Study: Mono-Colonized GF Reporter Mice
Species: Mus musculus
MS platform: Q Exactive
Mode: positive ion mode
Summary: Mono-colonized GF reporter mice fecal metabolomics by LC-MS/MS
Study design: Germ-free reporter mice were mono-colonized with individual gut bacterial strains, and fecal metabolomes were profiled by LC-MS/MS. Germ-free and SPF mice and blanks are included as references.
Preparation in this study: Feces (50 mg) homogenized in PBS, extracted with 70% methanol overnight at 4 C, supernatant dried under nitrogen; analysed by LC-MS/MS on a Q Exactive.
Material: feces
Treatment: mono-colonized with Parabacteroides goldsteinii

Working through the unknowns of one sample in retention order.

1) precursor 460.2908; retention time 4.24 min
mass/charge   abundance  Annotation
    74.0968          19
    93.0699          20     C7H9+
    95.0856          35    C7H11+
    97.0649         100    C6H9O+
    99.0442          72   C5H7O2+
   101.0599          41   C5H9O2+
   109.0651          19    C7H9O+
   109.1013          29    C8H13+
   111.0807          33   C7H11O+
   113.0598          47   C6H9O2+
   121.1014          25
   123.0807          80
   125.0601          21   C7H9O2+
   137.0965          25   C9H13O+
Assignment: C23H42NO8+; most likely C23H38O8 as [M+NH4]+. No structure assigned. (p = 0.80)

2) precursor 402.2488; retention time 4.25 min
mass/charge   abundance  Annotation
    74.0967          44
    95.0856          38    C7H11+
    97.0649         100    C6H9O+
    99.0441          97   C5H7O2+
   101.0598          29   C5H9O2+
   107.0857          29    C8H11+
   109.0650          27    C7H9O+
   109.1014          30    C8H13+
   111.0806          33   C7H11O+
   113.0599          38   C6H9O2+
   115.0757          22  C6H11O2+
   121.1015          33
   123.0807          82
   137.0965          21   C9H13O+
Assignment: Best ion formula, uncertain: C20H36NO7+. (p = 0.80)

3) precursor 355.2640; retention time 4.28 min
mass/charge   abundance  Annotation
    74.0968          27
    81.0700          15     C6H9+
    90.9767          11
    95.0856          14    C7H11+
    97.0649          13    C6H9O+
   107.0857          16    C8H11+
   109.1012          13    C8H13+
   119.0856          13    C9H11+
   121.1014          16
   123.0806          18
   147.1172          16   C11H15+
   159.1170          18   C12H15+
   213.1638          16   C16H21+
   355.2634         100 precursor
Assignment: C24H35O2+; most likely C24H38O4 as [M+H-2H2O]+. No structure assigned. (p = 0.78)

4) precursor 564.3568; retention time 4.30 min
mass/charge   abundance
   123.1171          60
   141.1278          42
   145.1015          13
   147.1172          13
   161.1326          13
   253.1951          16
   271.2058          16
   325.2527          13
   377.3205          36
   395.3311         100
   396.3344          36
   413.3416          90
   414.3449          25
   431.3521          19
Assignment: C28H54NO8S+; most likely C28H50O8S as [M+NH4]+. No structure assigned.

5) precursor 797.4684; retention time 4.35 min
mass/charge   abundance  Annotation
    85.0285          30   C4H5O2+
    95.0856          29    C7H11+
   107.0856          17    C8H11+
   109.1013          29    C8H13+
   135.1172          18   C10H15+
   141.0186         100   C6H5O4+
   163.0601          20  C6H11O5+
   177.1641          19   C13H21+
   189.1640          20   C14H21+
   201.1642          18   C15H21+
   203.1797          34   C15H23+
   229.1951          19   C17H25+
   423.3621          46  C30H47O+
   441.3727          21 C30H49O2+
Assignment: [M+H]+ of C42H68O14; a weak lead is Soyasaponin III, CC1(C)CC(O)C2(C)CCC3(C)C(=CCC4C5(C)CCC(OC6OC(C(=O)O)C(O)C(O)C6OC6OC(CO)C(O)C(O)C6O)C(C)(CO)C5CCC43C)C2C1 or something close to it. (p = 0.52).
Structure candidates for C42H68O14 [M+H]+, most likely first: Soyasaponin III, CC1(C)CC(O)C2(C)CCC3(C)C(=CCC4C5(C)CCC(OC6OC(C(=O)O)C(O)C(O)C6OC6OC(CO)C(O)C(O)C6O)C(C)(CO)C5CCC43C)C2C1: 29% | none of these: 71%

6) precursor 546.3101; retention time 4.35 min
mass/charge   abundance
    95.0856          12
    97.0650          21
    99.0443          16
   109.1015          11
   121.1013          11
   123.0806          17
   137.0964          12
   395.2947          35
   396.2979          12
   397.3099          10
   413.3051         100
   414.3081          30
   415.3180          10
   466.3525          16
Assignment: Best ion formula, uncertain: C27H48NO8S+. A better scan would help confirm this.

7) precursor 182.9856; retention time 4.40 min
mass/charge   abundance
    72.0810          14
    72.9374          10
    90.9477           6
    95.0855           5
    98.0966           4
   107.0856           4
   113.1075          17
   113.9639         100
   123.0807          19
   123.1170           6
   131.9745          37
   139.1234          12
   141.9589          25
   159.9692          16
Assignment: Probably not a sample metabolite as such: iron adduct ion, FeC5H7N2O2+. (p = 0.75)

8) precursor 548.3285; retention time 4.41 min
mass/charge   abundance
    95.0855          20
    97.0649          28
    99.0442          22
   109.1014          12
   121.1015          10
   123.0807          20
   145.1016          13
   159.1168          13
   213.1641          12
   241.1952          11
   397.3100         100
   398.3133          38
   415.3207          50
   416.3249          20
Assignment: C27H50NO8S+; most likely C27H46O8S as [M+NH4]+. No structure assigned.

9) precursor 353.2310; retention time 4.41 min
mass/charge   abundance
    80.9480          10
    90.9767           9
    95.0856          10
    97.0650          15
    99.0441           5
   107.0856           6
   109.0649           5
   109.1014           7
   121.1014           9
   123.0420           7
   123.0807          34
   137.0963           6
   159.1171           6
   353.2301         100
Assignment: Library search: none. Tentative formulas, best first: C18H34NaO5+, score 0.10. Low-mass fragments fit 159.1171 C12H15+, 137.0963 C9H13O+, 109.1014 C8H13+, 109.0649 C7H9O+, 107.0856 C8H11+, 99.0441 C5H7O2+, 97.0650 C6H9O+, 95.0856 C7H11+.

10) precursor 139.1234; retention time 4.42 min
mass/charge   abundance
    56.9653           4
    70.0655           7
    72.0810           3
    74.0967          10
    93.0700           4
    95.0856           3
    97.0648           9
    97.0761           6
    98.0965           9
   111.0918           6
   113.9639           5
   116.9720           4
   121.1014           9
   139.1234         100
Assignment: Best ion formula, uncertain: C8H15N2+. This spectrum alone may not be enough to confirm it.

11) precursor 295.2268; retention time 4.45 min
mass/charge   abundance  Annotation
    69.0702          34     C5H9+
    90.9767         100
    95.0856          47    C7H11+
    97.0649          35    C6H9O+
   107.0856          35    C8H11+
   109.1014          55    C8H13+
   121.1015          40
   123.0807          93
   123.1170          29    C9H15+
   137.0965          42   C9H13O+
   149.1326          38   C11H17+
   158.9643          40
   277.2162          36 C18H29O2+
   295.2265          47 precursor
Assignment: The ion is C18H31O3+. (p = 1.00)

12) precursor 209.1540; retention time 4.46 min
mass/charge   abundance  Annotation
    80.9480           9
    84.9599           8
    87.0442           8   C4H7O2+
    95.0855           4    C7H11+
   107.0856           6    C8H11+
   109.1014           5    C8H13+
   123.0806           5
   139.1235          14
   146.0303           7
   151.1121           6  C10H15O+
   167.1544          11
   168.0769           5
   193.1227           7 C12H17O2+
   209.1540         100 precursor
Assignment: C13H21O2+; most likely C13H20O2 as [M+H]+. No structure assigned. A better scan would help confirm this. (p = 0.79).
Structure candidates for C13H20O2 [M+H]+, most likely first: CC(=O)C=CC12OC1(C)CCCC2(C)C: 14% | hydroxy-beta-ionone, CC(=O)C=CC1=C(C)CC(O)CC1(C)C: 3% | none of these: 83%

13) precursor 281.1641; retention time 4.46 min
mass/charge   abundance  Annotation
    69.0702          18     C5H9+
    82.9451          15
    83.0857          13    C6H11+
    95.0856          26    C7H11+
   107.0856          17    C8H11+
   109.1013          31    C8H13+
   121.1016          19
   123.0808          24
   123.1171          11    C9H15+
   146.0605          12   C9H8NO+
   225.1024          59 C14H13N2O+
   238.1102          28 C15H14N2O+•
   239.1181          44 C15H15N2O+
   281.1648         100 precursor
Assignment: Best ion formula, uncertain: C18H21N2O+. (p = 0.74)

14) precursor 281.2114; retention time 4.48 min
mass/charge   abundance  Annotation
    69.0702          40     C5H9+
    82.9451          26
    83.0857          22    C6H11+
    95.0856          35    C7H11+
   107.0857          26    C8H11+
   109.1015          98    C8H13+
   121.1014          62
   123.0805          44
   123.1170          27    C9H15+
   125.0966          23   C8H13O+
   225.1023         100
   238.1098          22
   239.1179          50
   281.2103          21 precursor
Assignment: C17H29O3+; most likely C17H28O3 as [M+H]+. No structure assigned. (p = 0.75)

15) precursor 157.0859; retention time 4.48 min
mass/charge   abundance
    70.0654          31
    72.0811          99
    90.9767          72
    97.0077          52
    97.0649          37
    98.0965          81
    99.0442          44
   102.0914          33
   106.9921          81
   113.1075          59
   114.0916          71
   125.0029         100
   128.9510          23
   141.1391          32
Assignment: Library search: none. No confident formula. Losses from the precursor: C2H4O2 to 97.0649. Low-mass fragments fit 99.0442 C5H7O2+, 97.0649 C6H9O+.

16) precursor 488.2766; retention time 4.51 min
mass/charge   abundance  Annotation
    69.0703           3
    70.0655          20    C4H8N+
    86.0965          96   C5H12N+
    87.1000           4
    95.0856           4
    97.0650           8    C6H9O+
    99.0441           5   C5H7O2+
   101.0599           3
   113.0600           3
   116.0708         100 C5H10NO2+
   117.0741           6
   123.0807           8
   232.1334           3
Assignment: Best ion formula, uncertain: C26H38N3O6+. A better scan would help confirm this. (p = 0.85)

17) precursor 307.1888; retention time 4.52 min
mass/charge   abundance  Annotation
    55.0547           5     C4H7+
    73.0652           8    C4H9O+
    90.9767           8
    95.0856           7    C7H11+
    97.0650           9    C6H9O+
   109.0650           6    C7H9O+
   113.0598           6   C6H9O2+
   119.0857           6    C9H11+
   121.1014           7
   123.0807          19
   123.1172           7    C9H15+
   137.0965           8   C9H13O+
   247.1672          10 C14H24NaO2+
   307.1882         100 precursor
Assignment: C16H28NaO4+; most likely C16H28O4 as [M+Na]+. No structure assigned. (p = 0.77)

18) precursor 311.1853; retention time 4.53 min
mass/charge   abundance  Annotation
    57.0703          26     C4H9+
    95.0857          45    C7H11+
    97.0649          56    C6H9O+
    99.0441          29   C5H7O2+
   107.0856          44    C8H11+
   109.1014          59    C8H13+
   113.0599          30   C6H9O2+
   121.1015          38
   123.0806          67
   123.1169          27    C9H15+
   137.0966          33   C9H13O+
   149.1328          27   C11H17+
   209.1174         100 C12H17O3+
   237.1121          78 C13H17O4+
Assignment: Best ion formula, uncertain: C17H27O5+. (p = 0.59)

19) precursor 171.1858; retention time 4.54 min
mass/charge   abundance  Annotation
    72.0447           3
    72.0811           8   C4H10N+
    86.0966           7   C5H12N+
    88.9527           5
    89.0709           7
   100.1121         100   C6H14N+
   101.1156           6
   111.0806           4
   113.1075          14  C6H13N2+
   128.1436           6   C8H18N+
   142.1468          48
   143.1499           3
   171.1857          11 precursor
Assignment: C10H23N2+; most likely C10H22N2 as [M+H]+. No structure assigned. (p = 0.89).
Structure candidates for C10H22N2 [M+H]+, most likely first: N,N,N',N'-tetraethylethene-1,2-diamine, CCN(C=CN(CC)CC)CC: 17% | none of these: 83%

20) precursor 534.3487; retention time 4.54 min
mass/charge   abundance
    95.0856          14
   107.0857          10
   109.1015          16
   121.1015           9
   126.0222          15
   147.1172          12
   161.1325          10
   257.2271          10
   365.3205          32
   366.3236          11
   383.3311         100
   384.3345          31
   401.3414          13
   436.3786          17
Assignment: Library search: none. No confident formula. Low-mass fragments fit 161.1325 C12H17+, 147.1172 C11H15+, 109.1015 C8H13+, 107.0857 C8H11+, 95.0856 C7H11+.

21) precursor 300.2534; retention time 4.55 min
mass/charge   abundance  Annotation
    69.0702          21     C5H9+
    89.0598          23
    95.0857          24    C7H11+
    97.0650          26    C6H9O+
   109.1014         100    C8H13+
   121.1015          18
   123.1171          19    C9H15+
   127.1122          32   C8H15O+
   149.1328          30   C11H17+
   155.1070          28  C9H15O2+
   221.1906          24  C15H25O+
   237.1853          19 C15H25O2+
   267.1958          21
   285.2063          19
Assignment: C17H34NO3+; most likely C17H30O3 as [M+NH4]+. No structure assigned. (p = 0.77)

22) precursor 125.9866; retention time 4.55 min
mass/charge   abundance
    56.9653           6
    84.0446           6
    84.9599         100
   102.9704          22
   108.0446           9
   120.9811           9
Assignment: Probably not a sample metabolite as such: calcium adduct ion, CaC3H4NO2+. (p = 0.65)

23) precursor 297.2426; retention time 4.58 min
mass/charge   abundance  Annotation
    67.0546          55     C5H7+
    69.0702          24     C5H9+
    81.0701          93     C6H9+
    83.0857          24    C6H11+
    93.0700          20     C7H9+
    95.0856         100    C7H11+
   107.0857          18    C8H11+
   109.1014          64    C8H13+
   121.1014          30
   123.1171          28    C9H15+
   135.1172          23   C10H15+
   161.1326          21   C12H17+
   261.2215          23  C18H29O+
   279.2320          53 C18H31O2+
Assignment: Tentatively the lipid FA 18:1;O2 (C18H34O4, [M+H-H2O]+). (p = 0.55)

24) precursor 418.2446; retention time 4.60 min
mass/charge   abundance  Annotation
    55.0548          33     C4H7+
    57.0340          23    C3H5O+
    74.0967          78
    95.0855          30    C7H11+
    97.0649          75    C6H9O+
    99.0442         100   C5H7O2+
   101.0598          43   C5H9O2+
   107.0856          22    C8H11+
   109.1013          29    C8H13+
   111.0805          23   C7H11O+
   113.0597          60   C6H9O2+
   121.1014          23
   123.0806          47
   201.1130          25 C10H17O4+
Assignment: Best ion formula, uncertain: C20H36NO8+. (p = 0.77)

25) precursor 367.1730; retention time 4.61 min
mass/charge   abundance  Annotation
    91.8886          10
    95.0856          10    C7H11+
    97.0648          14    C6H9O+
    99.0443          13   C5H7O2+
   107.0857           9    C8H11+
   121.0626          56 C6H10NaO+
   121.1014          18
   123.0418         100 C5H8NaO2+
   123.0807          37
   137.0576          45 C6H10NaO2+
   137.0965          10   C9H13O+
   151.0964          10  C6H15O4+
   164.0811          20
   237.1098          51 C11H18NaO4+
Assignment: C17H28NaO7+; most likely C17H28O7 as [M+Na]+. No structure assigned. (p = 0.74)

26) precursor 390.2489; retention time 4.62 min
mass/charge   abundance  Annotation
    57.0704          11     C4H9+
    71.0858          13    C5H11+
    97.0648           5    C6H9O+
    99.0442           3
   149.0235         100   C8H5O3+
   150.0267           4
   167.0340          10   C8H7O4+
Assignment: Best ion formula, uncertain: C19H36NO7+. A better scan would help confirm this. (p = 0.80)

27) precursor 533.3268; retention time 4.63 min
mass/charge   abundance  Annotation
    95.0857          20    C7H11+
    97.0648          20    C6H9O+
   107.0856          19    C8H11+
   123.0807          18
   126.0222          93 C2H8NO3S+
   147.1172          19   C11H15+
   159.1169          18   C12H15+
   337.2527          31
   365.3205          42
   383.3310         100
   401.3409          18
   436.3789          19
   462.2670          37 C26H40NO4S+
   480.2772          20 C26H42NO5S+
Assignment: Best ion formula, uncertain: C26H49N2O7S+. (p = 0.78)

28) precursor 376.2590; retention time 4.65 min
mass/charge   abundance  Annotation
    57.0704          11     C4H9+
    97.0649           2    C6H9O+
    99.0442           2   C5H7O2+
   111.0805           1   C7H11O+
   123.0807           1
   209.1288           6 C11H17N2O2+
   218.1289           1 C12H16N3O+
   275.1757           3 C16H23N2O2+
   292.2020           6 C16H26N3O2+
   293.1861           7 C16H25N2O3+
   293.2055           2
   302.1864          14 C17H24N3O2+
   303.1905           3
   376.2596         100 precursor
Assignment: [M+H]+ of C21H33N3O3; best candidate, uncertain: CC(C)(C)C(=O)Nc1cc(NC(=O)C(C)(C)C)cc(NC(=O)C(C)(C)C)c1. (p = 0.58).
Structure candidates for C21H33N3O3 [M+H]+, most likely first: CC(C)(C)C(=O)Nc1cc(NC(=O)C(C)(C)C)cc(NC(=O)C(C)(C)C)c1: 58% | CC(C)(C)C(=O)Nc1cccc(NC(=O)C(C)(C)C)c1NC(=O)C(C)(C)C: 4% | none of these: 38%

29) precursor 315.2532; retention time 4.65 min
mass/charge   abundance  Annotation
    67.0546          45     C5H7+
    69.0702          34     C5H9+
    81.0701          94     C6H9+
    83.0856          37    C6H11+
    95.0856         100    C7H11+
   107.0855          35    C8H11+
   109.1014          79    C8H13+
   121.1015          46
   123.0809          26
   123.1171          54    C9H15+
   135.1171          29   C10H15+
   161.1327          27   C12H17+
   261.2216          29  C18H29O+
   279.2320          68 C18H31O2+
Assignment: Tentatively the lipid FA 18:1;O2 (C18H34O4, [M+H]+). (p = 0.53)
